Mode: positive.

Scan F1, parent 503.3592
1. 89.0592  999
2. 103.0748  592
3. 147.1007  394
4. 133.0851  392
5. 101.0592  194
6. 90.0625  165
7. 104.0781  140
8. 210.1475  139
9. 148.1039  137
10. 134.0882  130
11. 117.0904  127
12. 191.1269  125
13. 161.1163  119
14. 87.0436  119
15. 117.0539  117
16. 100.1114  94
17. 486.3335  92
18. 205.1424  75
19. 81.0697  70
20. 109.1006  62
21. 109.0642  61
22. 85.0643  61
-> C23H52NO10+; most likely C23H48O10 as [M+NH4]+. No structure assigned. Likely class: Organooxygen compounds. The selected precursor is its M+1 isotope peak. (p = 0.89). RT = 351 s

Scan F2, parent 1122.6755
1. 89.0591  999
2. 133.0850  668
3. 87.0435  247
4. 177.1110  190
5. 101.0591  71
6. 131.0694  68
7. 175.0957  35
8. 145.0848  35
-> Small ions: 133.0850 C6H13O3+, 131.0694 C6H11O3+, 101.0591 C5H9O2+, 89.0591 C4H9O2+, 87.0435 C4H7O2+. Possible markers: 133.0850 (polyethylene glycol unit), 89.0591 (polyethylene glycol unit). RT = 321 s

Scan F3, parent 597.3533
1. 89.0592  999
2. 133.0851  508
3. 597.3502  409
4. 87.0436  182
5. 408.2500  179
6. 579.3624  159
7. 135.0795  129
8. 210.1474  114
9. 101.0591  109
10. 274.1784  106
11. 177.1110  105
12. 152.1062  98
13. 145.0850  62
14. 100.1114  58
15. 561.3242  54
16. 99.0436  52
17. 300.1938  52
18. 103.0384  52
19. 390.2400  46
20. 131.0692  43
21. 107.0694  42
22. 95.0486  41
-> Small ions: 152.1062 C9H14NO+, 145.0850 C7H13O3+, 135.0795 C9H11O+, 133.0851 C6H13O3+, 103.0384 C4H7O3+, 101.0591 C5H9O2+, 100.1114 C6H14N+, 99.0436 C5H7O2+, 89.0592 C4H9O2+, 87.0436 C4H7O2+. Possible markers: 133.0851 (polyethylene glycol unit), 89.0592 (polyethylene glycol unit). RT = 330 s

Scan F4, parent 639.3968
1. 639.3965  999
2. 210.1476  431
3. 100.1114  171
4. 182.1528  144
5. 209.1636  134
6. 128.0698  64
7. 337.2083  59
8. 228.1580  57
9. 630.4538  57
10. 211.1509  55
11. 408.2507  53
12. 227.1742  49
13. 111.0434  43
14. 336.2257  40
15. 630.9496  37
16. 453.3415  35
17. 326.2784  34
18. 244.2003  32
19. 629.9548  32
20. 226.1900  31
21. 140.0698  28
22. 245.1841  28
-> Small ions: 140.0698 C7H10NO2+, 128.0698 C6H10NO2+, 111.0434 C6H7O2+, 100.1114 C6H14N+. RT = 351 s

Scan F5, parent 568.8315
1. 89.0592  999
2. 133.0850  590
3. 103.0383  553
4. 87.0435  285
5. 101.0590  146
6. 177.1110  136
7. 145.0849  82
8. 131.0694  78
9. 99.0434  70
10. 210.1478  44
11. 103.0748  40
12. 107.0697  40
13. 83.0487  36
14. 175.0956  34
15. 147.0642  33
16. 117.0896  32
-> Small ions: 145.0849 C7H13O3+, 133.0850 C6H13O3+, 131.0694 C6H11O3+, 103.0383 C4H7O3+, 101.0590 C5H9O2+, 99.0434 C5H7O2+, 89.0592 C4H9O2+, 87.0435 C4H7O2+. Possible markers: 133.0850 (polyethylene glycol unit), 89.0592 (polyethylene glycol unit). RT = 326 s

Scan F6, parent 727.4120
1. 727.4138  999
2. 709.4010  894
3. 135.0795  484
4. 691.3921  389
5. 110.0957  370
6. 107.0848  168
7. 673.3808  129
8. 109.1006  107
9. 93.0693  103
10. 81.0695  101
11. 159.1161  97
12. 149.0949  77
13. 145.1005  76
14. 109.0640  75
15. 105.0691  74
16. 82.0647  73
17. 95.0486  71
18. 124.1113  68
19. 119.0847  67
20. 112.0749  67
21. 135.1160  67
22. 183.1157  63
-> Mass differences fit H2O to 709.4010, 2 H2O to 691.3921, 3 H2O to 673.3808. Candidate ion formulas, none certain: C40H59N2O10+ (score 0.58, explains 100%). If right, neutral C40H58N2O10, [M+H]+. If C40H59N2O10+: assigned ions: 709.4010 C40H57N2O9+, 691.3921 C40H55N2O8+, 673.3808 C40H53N2O7+, 183.1157 C14H15+, 159.1161 C12H15+, 149.0949 C10H13O+, 145.1005 C11H13+, 135.1160 C10H15+, 135.0795 C9H11O+, 124.1113 C8H14N+, 119.0847 C9H11+, 112.0749 C6H10NO+, 110.0957 C7H12N+, 109.1006 C8H13+, 109.0640 C7H9O+, 107.0848 C8H11+, 105.0691 C8H9+, 95.0486 C6H7O+, 93.0693 C7H9+, 82.0647 C5H8N+, 81.0695 C6H9+. RT = 341 s

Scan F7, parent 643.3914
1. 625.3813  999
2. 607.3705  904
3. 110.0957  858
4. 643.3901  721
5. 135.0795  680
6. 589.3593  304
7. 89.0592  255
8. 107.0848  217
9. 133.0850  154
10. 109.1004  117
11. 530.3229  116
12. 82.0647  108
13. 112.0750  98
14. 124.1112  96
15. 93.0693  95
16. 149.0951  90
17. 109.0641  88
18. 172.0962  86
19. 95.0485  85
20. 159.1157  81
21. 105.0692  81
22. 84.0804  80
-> C36H55N2O8+; most likely C36H54N2O8 as [M+H]+. No structure assigned. (p = 0.85). RT = 334 s.
Peaks:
- m/z 643.3901 C36H55N2O8+ (precursor)
- m/z 625.3813 C36H53N2O7+ loss of H2O
- m/z 607.3705 C36H51N2O6+ loss of 2 H2O
- m/z 589.3593 C36H49N2O5+ loss of 3 H2O
- m/z 530.3229 C34H44NO4+
- m/z 172.0962 C8H14NO3+
- m/z 159.1157 C12H15+
- m/z 149.0951 C10H13O+
- m/z 135.0795 C9H11O+
- m/z 124.1112 C8H14N+
- m/z 112.0750 C6H10NO+
- m/z 110.0957 C7H12N+
- m/z 109.1004 C8H13+
- m/z 109.0641 C7H9O+
- m/z 107.0848 C8H11+
- m/z 105.0692 C8H9+
- m/z 95.0485 C6H7O+
- m/z 93.0693 C7H9+
- m/z 84.0804 C5H10N+
- m/z 82.0647 C5H8N+

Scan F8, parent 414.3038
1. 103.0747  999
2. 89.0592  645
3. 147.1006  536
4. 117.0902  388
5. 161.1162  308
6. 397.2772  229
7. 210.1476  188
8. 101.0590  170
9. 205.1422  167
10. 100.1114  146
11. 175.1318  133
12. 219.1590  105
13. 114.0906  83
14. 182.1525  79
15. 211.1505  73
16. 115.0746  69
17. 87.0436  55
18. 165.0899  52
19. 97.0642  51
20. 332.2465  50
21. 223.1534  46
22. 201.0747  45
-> C19H44NO8+; most likely C19H40O8 as [M+NH4]+. No structure assigned. (p = 0.90). RT = 335 s.
Peaks:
- m/z 397.2772 C19H41O8+ loss of NH3
- m/z 223.1534 C10H23O5+
- m/z 210.1476 C12H20NO2+
- m/z 205.1422 C10H21O4+
- m/z 201.0747 C9H13O5+
- m/z 182.1525 C11H20NO+
- m/z 175.1318 C9H19O3+
- m/z 165.0899 C10H13O2+
- m/z 161.1162 C8H17O3+
- m/z 147.1006 C7H15O3+
- m/z 117.0902 C6H13O2+
- m/z 115.0746 C6H11O2+
- m/z 103.0747 C5H11O2+
- m/z 101.0590 C5H9O2+
- m/z 97.0642 C6H9O+
- m/z 89.0592 C4H9O2+
- m/z 87.0436 C4H7O2+

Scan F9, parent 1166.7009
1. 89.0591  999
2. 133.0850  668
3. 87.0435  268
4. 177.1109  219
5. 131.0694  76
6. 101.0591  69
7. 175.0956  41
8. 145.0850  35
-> C51H108NO27+; most likely C51H104O27 as [M+NH4]+. No structure assigned. (p = 0.82). RT = 324 s.
Peaks:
- m/z 177.1109 C8H17O4+
- m/z 175.0956 C8H15O4+
- m/z 133.0850 C6H13O3+
- m/z 131.0694 C6H11O3+
- m/z 101.0591 C5H9O2+
- m/z 89.0591 C4H9O2+
- m/z 87.0435 C4H7O2+
Chance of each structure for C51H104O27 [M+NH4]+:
- OCCOCCOCCOCCOCCOCCOCCOCCOCC(COCCOCCOCCOCCOCCOCCOCCOCCO)OCCOCCOCCOCCOCCOCCOCCOCCO (0.28)
- other (0.72)

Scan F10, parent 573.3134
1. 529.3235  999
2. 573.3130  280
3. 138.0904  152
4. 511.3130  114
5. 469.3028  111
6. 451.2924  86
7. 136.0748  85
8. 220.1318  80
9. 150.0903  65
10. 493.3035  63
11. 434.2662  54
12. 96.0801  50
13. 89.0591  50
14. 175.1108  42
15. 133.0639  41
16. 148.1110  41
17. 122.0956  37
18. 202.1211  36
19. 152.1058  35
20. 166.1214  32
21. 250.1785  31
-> Mass differences fit CO2 to 529.3235. Candidate ion formulas, none certain: C31H45N2O8+ (score 0.85, explains 100%). If C31H45N2O8+: assigned ions: 529.3235 C30H45N2O6+, 511.3130 C30H43N2O5+, 493.3035 C30H41N2O4+, 469.3028 C28H41N2O4+, 451.2924 C28H39N2O3+, 434.2662 C28H36NO3+, 220.1318 C13H18NO2+, 175.1108 C12H15O+, 150.0903 C9H12NO+, 148.1110 C10H14N+, 138.0904 C8H12NO+, 136.0748 C8H10NO+, 133.0639 C9H9O+, 96.0801 C6H10N+. RT = 328 s

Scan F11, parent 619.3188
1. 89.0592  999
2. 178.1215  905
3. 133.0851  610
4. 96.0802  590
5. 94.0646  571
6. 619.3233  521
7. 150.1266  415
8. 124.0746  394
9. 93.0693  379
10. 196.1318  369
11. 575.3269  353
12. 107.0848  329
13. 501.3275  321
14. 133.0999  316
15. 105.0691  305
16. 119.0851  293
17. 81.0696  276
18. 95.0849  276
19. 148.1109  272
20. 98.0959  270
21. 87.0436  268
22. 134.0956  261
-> Small ions: 150.1266 C10H16N+, 148.1109 C10H14N+, 134.0956 C9H12N+, 133.0999 C10H13+, 133.0851 C6H13O3+, 124.0746 C7H10NO+, 119.0851 C9H11+, 107.0848 C8H11+, 105.0691 C8H9+, 98.0959 C6H12N+, 96.0802 C6H10N+, 95.0849 C7H11+, 94.0646 C6H8N+, 93.0693 C7H9+, 89.0592 C4H9O2+, 87.0436 C4H7O2+, 81.0696 C6H9+. Possible markers: 133.0851 (polyethylene glycol unit), 89.0592 (polyethylene glycol unit). Candidate ion formulas, none certain: C32H47N2O10+ (score 0.45, explains 95%). RT = 336 s

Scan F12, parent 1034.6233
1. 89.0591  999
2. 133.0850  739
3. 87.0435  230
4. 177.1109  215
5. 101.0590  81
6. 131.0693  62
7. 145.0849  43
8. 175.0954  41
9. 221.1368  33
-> [M+NH4]+ of C45H92O24; best candidate, uncertain: OCCOCCOCCOCCOCCOCCOCCOCC(COCCOCCOCCOCCOCCOCCOCCO)OCCOCCOCCOCCOCCOCCOCCO. (p = 0.50). RT = 311 s.
Peaks:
- m/z 177.1109 C8H17O4+
- m/z 175.0954 C8H15O4+
- m/z 145.0849 C7H13O3+
- m/z 133.0850 C6H13O3+
- m/z 131.0693 C6H11O3+
- m/z 101.0590 C5H9O2+
- m/z 89.0591 C4H9O2+
- m/z 87.0435 C4H7O2+
Chance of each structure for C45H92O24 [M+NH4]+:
- OCCOCCOCCOCCOCCOCCOCCOCC(COCCOCCOCCOCCOCCOCCOCCO)OCCOCCOCCOCCOCCOCCOCCO (0.50)
- other (0.50)

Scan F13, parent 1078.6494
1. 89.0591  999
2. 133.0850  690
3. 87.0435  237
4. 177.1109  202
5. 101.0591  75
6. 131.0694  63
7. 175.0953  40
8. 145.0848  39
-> Best ion formula, uncertain: C47H100NO25+. (p = 0.61). RT = 315 s.
Peaks:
- m/z 177.1109 C8H17O4+
- m/z 133.0850 C6H13O3+
- m/z 131.0694 C6H11O3+
- m/z 101.0591 C5H9O2+
- m/z 89.0591 C4H9O2+
- m/z 87.0435 C4H7O2+
Chance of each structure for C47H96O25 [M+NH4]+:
- OCCOCCOCCOCCOCCOCCOCCOCCOCCOCCOCCOCCOCCOCCOCCOCCOCCOCCOCCOCCOCCOCCOCC(O)CO (in silico) (0.07)
- COC(O)COCCOCCOCCOCCOCCOCCOCCOCCOCCOCCOCCOCCOCCOCCOCCOCCOCCOCCOCCOCCOCCOCCO (0.05)
- other (0.88)

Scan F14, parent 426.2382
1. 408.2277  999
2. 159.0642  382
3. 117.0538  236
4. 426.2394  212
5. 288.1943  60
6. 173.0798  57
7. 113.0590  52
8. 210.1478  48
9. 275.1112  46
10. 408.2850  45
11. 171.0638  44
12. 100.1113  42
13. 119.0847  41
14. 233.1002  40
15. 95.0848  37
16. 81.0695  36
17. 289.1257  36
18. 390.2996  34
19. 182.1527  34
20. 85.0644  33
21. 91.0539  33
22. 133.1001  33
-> C23H37ClNO4+; most likely C23H36ClNO4 as [M+H]+. No structure assigned. (p = 0.88). RT = 347 s.
Peaks:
- m/z 426.2394 C23H37ClNO4+ (precursor)
- m/z 408.2277 C23H35ClNO3+ loss of H2O
- m/z 288.1943 C18H26NO2+
- m/z 210.1478 C12H20NO2+
- m/z 173.0798 C8H13O4+
- m/z 171.0638 C8H11O4+
- m/z 159.0642 C7H11O4+
- m/z 119.0847 C9H11+
- m/z 117.0538 C5H9O3+
- m/z 113.0590 C6H9O2+
- m/z 100.1113 C6H14N+
Chance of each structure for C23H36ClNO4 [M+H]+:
- CC(=CCC1CCCC2(CCCC2C(C)C=CC(O)C=C(Cl)CCO)N1)C(=O)O (0.47)
- other (0.53)

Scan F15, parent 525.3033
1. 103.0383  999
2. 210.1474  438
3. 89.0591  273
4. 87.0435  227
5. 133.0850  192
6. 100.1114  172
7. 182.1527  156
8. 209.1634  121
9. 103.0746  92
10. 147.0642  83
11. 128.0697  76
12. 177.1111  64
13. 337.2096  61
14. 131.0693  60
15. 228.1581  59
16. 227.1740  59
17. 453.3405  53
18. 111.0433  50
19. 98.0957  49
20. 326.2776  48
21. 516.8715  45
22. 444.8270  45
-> Small ions: 147.0642 C6H11O4+, 133.0850 C6H13O3+, 131.0693 C6H11O3+, 128.0697 C6H10NO2+, 111.0433 C6H7O2+, 103.0746 C5H11O2+, 103.0383 C4H7O3+, 100.1114 C6H14N+, 89.0591 C4H9O2+, 87.0435 C4H7O2+. Possible markers: 133.0850 (polyethylene glycol unit), 89.0591 (polyethylene glycol unit). RT = 336 s

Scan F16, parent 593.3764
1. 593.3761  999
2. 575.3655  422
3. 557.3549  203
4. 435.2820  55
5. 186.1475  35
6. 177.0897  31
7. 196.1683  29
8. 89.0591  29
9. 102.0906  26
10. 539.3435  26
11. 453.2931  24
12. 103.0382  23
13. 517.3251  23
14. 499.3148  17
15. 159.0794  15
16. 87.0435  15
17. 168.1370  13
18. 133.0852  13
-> Mass differences fit H2O to 575.3655, 2 H2O to 557.3549. Candidate ion formulas, none certain: C32H53N2O8+ (score 0.79, explains 97%). If right, neutral C32H52N2O8, [M+H]+. If C32H53N2O8+: peaks explained: 575.3655 C32H51N2O7+, 557.3549 C32H49N2O6+, 539.3435 C32H47N2O5+, 517.3251 C29H45N2O6+, 453.2931 C24H41N2O6+, 435.2820 C24H39N2O5+, 196.1683 C12H22NO+, 186.1475 C10H20NO2+, 177.0897 C11H13O2+, 103.0382 C4H7O3+, 102.0906 C5H12NO+. RT = 347 s

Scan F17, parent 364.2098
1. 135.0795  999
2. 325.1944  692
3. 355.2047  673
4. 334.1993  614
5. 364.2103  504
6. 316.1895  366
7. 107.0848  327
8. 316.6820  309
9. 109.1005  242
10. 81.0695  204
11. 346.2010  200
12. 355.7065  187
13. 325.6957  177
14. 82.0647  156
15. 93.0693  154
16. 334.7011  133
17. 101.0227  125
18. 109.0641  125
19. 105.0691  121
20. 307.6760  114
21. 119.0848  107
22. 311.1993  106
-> Mass differences fit CH2O to 334.1993. Small ions: 135.0795 C9H11O+, 119.0848 C9H11+, 109.1005 C8H13+, 109.0641 C7H9O+, 107.0848 C8H11+, 105.0691 C8H9+, 101.0227 C4H5O3+, 93.0693 C7H9+, 82.0647 C5H8N+, 81.0695 C6H9+. RT = 341 s

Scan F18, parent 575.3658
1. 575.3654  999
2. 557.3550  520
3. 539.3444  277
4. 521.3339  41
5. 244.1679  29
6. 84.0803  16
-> Best ion formula, uncertain: C32H51N2O7+. (p = 0.63). RT = 343 s.
Peaks:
- m/z 575.3654 C32H51N2O7+ (precursor)
- m/z 557.3550 C32H49N2O6+ loss of H2O
- m/z 539.3444 C32H47N2O5+ loss of 2 H2O
- m/z 521.3339 C32H45N2O4+ loss of 3 H2O
- m/z 244.1679 C16H22NO+

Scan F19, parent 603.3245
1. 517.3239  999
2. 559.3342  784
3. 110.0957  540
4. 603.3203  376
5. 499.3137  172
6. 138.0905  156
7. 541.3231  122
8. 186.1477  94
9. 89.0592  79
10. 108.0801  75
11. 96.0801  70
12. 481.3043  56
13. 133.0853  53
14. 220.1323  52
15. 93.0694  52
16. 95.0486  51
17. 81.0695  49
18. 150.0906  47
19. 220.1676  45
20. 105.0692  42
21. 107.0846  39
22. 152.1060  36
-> Mass differences fit CO2 to 559.3342, C3H2O3 to 517.3239. Small ions: 138.0905 C8H12NO+, 133.0853 C6H13O3+, 110.0957 C7H12N+, 108.0801 C7H10N+, 96.0801 C6H10N+, 95.0486 C6H7O+, 93.0694 C7H9+, 89.0592 C4H9O2+. Candidate ion formulas, none certain: C32H47N2O9+ (score 0.10, explains 97%). RT = 348 s

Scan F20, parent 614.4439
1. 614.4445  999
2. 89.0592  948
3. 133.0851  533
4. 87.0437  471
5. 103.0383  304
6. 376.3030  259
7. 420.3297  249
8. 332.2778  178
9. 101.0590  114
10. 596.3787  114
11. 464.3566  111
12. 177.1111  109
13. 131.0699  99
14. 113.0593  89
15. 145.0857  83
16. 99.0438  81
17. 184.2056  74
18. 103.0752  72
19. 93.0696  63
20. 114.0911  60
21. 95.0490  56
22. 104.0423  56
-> Best ion formula, uncertain: C30H64NO11+. This spectrum alone may not be enough to confirm it. (p = 0.73). RT = 351 s.
Peaks:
- m/z 614.4445 C30H64NO11+ (precursor)
- m/z 420.3297 C22H46NO6+
- m/z 376.3030 C20H42NO5+
- m/z 332.2778 C18H38NO4+
- m/z 184.2056 C12H26N+
- m/z 177.1111 C8H17O4+
- m/z 145.0857 C7H13O3+
- m/z 133.0851 C6H13O3+
- m/z 131.0699 C6H11O3+
- m/z 113.0593 C6H9O2+
- m/z 103.0752 C5H11O2+
- m/z 103.0383 C4H7O3+
- m/z 101.0590 C5H9O2+
- m/z 99.0438 C5H7O2+
- m/z 95.0490 C6H7O+
- m/z 93.0696 C7H9+
- m/z 89.0592 C4H9O2+
- m/z 87.0437 C4H7O2+

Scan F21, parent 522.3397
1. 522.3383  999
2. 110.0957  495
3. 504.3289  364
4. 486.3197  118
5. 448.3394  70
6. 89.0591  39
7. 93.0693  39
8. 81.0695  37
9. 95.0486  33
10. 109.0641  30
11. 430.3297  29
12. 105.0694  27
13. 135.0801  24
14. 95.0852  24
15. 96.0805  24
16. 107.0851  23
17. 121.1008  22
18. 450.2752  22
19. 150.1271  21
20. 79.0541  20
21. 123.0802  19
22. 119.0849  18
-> C29H48NO7+; most likely C29H47NO7 as [M+H]+. No structure assigned. (p = 0.88). RT = 347 s.
Peaks:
- m/z 522.3383 C29H48NO7+ (precursor)
- m/z 504.3289 C29H46NO6+ loss of H2O
- m/z 448.3394 C27H46NO4+ loss of C2H2O3
- m/z 430.3297 C27H44NO3+ loss of C2H4O4
- m/z 150.1271 C10H16N+
- m/z 135.0801 C9H11O+
- m/z 121.1008 C9H13+
- m/z 110.0957 C7H12N+
- m/z 109.0641 C7H9O+
- m/z 107.0851 C8H11+
- m/z 105.0694 C8H9+
- m/z 96.0805 C6H10N+
- m/z 95.0852 C7H11+
- m/z 95.0486 C6H7O+
- m/z 93.0693 C7H9+
- m/z 81.0695 C6H9+
- m/z 79.0541 C6H7+

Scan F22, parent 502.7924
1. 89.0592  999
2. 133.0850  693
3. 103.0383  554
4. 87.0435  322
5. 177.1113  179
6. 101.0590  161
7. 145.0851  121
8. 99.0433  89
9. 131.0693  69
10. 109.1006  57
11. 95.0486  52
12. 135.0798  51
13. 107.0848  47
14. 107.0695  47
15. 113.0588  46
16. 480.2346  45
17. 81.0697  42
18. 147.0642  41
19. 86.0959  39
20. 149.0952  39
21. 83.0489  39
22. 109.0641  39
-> Small ions: 145.0851 C7H13O3+, 135.0798 C9H11O+, 133.0850 C6H13O3+, 131.0693 C6H11O3+, 109.1006 C8H13+, 103.0383 C4H7O3+, 101.0590 C5H9O2+, 99.0433 C5H7O2+, 95.0486 C6H7O+, 89.0592 C4H9O2+, 87.0435 C4H7O2+. Possible markers: 133.0850 (polyethylene glycol unit), 89.0592 (polyethylene glycol unit). RT = 313 s

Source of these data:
Source given for the study: environmental samples
MS platform: Q Exactive
Material: sea spray aerosol
Time: time point B
Bloom: 2
Setting: BEAST 2018 mesocosm experiment
Data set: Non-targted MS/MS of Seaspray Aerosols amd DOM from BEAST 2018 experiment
